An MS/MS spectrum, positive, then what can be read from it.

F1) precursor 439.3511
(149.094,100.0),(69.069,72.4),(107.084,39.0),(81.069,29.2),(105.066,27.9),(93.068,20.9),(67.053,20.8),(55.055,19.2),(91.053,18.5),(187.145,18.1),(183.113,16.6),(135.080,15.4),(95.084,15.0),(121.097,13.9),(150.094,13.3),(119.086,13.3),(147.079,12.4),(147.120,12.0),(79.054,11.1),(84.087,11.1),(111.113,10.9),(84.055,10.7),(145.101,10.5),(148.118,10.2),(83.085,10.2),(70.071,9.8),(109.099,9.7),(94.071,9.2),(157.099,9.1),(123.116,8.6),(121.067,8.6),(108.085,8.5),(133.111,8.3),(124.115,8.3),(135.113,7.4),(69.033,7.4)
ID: Formula candidates: C25H47N2O4+ (score 0.56, explains 84%). The first would be C25H46N2O4 as [M+H]+. Under C25H47N2O4+: fragments: 187.145 C9H19N2O2+, 183.113 C9H15N2O2+, 149.094 C10H13O+, 147.079 C10H11O+, 145.101 C11H13+, 135.113 C5H15N2O2+, 135.080 C9H11O+, 123.116 C9H15+, 121.097 C4H13N2O2+, 119.086 C9H11+, 107.084 C8H11+, 105.066 C3H9N2O2+, 95.084 C7H11+, 91.053 C7H7+, 83.085 C6H11+, 81.069 C6H9+, 79.054 C6H7+, 69.069 C5H9+, 69.033 C4H5O+, 67.053 C5H7+, 55.055 C4H7+. Elutes at 4.1 min.

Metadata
Study organism: Marine sponges, algae and tunicates
Preparation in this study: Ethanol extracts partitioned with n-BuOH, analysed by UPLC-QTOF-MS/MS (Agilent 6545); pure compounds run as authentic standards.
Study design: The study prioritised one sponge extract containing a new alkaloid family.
Run details: extract: n-BuOH partition of EtOH extract; material: marine sponge n-BuOH extract; method: UPLC-QTOF MS/MS, Agilent 6545
Project: Marine Specimens Lab
